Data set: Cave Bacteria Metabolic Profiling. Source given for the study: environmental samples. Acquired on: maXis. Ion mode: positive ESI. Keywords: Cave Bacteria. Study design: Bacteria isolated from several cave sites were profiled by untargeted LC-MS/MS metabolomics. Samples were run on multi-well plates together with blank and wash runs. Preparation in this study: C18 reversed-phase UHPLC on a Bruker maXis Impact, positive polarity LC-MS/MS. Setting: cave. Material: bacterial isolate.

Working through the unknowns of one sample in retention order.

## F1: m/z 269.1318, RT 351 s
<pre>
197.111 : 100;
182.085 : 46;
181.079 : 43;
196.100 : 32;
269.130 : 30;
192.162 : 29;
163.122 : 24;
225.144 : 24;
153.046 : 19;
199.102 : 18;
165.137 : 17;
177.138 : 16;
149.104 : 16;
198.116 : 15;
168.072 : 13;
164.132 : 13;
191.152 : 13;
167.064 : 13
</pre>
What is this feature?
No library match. Ranked ion formulas (unconfirmed): C13H21N2O2S+ 0.20. Losses from the precursor: CO2 to 225.144.

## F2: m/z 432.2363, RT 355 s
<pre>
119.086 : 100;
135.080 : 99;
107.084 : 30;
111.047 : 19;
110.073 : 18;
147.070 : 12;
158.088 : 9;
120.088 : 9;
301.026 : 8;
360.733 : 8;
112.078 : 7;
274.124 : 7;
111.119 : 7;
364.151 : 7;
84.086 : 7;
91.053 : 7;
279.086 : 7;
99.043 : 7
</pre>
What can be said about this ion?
Ion formula probably C24H34NO6+.
Peak assignments: 91.053 = C7H7+; 99.043 = C5H7O2+; 107.084 = C8H11+; 112.078 = C6H10NO+; 119.086 = C9H11+; 135.080 = C9H11O+; 279.086 = C14H15O6+

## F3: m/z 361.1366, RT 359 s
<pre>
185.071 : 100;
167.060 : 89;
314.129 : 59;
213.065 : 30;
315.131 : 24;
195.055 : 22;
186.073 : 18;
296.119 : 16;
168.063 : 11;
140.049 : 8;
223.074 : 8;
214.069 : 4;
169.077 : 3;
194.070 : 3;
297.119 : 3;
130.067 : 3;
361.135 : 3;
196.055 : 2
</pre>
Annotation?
Tentatively O=C(NC(Cc1ccccc1)C(=O)O)c1nccc2c1[nH]c1ccccc12 (C21H17N3O3, [M+H]+). What was isolated is the M+1 isotope of that ion.

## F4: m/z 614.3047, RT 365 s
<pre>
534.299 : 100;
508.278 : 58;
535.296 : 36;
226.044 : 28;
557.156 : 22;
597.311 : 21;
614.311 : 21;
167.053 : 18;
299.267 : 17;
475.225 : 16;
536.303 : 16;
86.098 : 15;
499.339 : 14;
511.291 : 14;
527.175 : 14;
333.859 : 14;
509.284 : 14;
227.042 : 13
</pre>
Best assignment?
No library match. No confident formula. Low-mass fragments fit 86.098 C5H12N+.

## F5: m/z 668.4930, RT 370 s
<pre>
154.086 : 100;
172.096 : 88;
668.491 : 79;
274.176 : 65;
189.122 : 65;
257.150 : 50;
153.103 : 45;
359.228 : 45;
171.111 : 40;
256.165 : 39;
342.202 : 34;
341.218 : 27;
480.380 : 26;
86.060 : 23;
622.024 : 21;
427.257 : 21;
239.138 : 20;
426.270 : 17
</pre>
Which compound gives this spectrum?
Ion C35H66N5O7+, likely [M+H]+ of C35H65N5O7; structure open.
Possible structures for C35H65N5O7 [M+H]+ (probability): CCCCCCCCCCCCCCC(=O)NCCCC(=O)NCCCC(=O)NCCCC(=O)NCCCC(=O)NCCCC(=O)O (in silico) 13%; something else 87%
Peak assignments: 86.060 = C4H8NO+; 153.103 = C8H13N2O+; 154.086 = C8H12NO2+; 172.096 = C8H14NO3+; 239.138 = C12H19N2O3+; 257.150 = C12H21N2O4+; 274.176 = C12H24N3O4+; 341.218 = C16H29N4O4+; 359.228 = C16H31N4O5+; 426.270 = C20H36N5O5+; 427.257 = C20H35N4O6+; 668.491 = C35H66N5O7+ precursor

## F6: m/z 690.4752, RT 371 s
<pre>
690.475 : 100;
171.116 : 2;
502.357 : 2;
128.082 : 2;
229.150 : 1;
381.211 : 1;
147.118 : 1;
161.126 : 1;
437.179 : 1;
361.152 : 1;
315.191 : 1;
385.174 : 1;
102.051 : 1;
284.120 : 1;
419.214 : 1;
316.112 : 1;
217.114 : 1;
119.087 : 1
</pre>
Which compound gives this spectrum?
Ion C35H65N5NaO7+, likely [M+Na]+ of C35H65N5O7; structure open. This ion alone may not settle the call.
Peak assignments: 119.087 = C9H11+; 128.082 = C5H10N3O+; 147.118 = C11H15+; 385.174 = C16H25N4O7+; 419.214 = C20H32N2NaO6+; 690.475 = C35H65N5NaO7+ precursor

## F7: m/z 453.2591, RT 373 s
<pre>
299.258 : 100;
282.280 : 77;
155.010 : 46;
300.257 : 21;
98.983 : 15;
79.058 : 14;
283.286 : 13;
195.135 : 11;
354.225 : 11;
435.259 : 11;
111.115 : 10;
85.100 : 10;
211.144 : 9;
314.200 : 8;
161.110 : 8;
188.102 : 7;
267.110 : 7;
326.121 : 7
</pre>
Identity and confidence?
Ion formula probably C21H42O8P+. Class: Glycerophospholipids. This scan alone may not settle the call.
Peak assignments: 85.100 = C6H13+; 98.983 = H4O4P+; 155.010 = C3H8O5P+; 211.144 = C9H24O3P+; 299.258 = C18H35O3+

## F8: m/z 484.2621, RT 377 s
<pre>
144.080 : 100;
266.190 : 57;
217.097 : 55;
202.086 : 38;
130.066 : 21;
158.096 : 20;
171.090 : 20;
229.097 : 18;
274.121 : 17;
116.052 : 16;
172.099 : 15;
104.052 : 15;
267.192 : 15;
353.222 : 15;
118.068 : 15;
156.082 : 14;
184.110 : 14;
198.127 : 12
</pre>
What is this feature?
Ion formula probably C27H38N3O3S+.
Peak assignments: 104.052 = C4H10NS+; 116.052 = C5H10NS+; 118.068 = C5H12NS+; 130.066 = C9H8N+; 144.080 = C10H10N+; 156.082 = C11H10N+; 158.096 = C11H12N+; 171.090 = C11H11N2+; 184.110 = C13H14N+; 198.127 = C14H16N+; 202.086 = C12H12NO2+; 217.097 = C12H13N2O2+; 229.097 = C13H13N2O2+
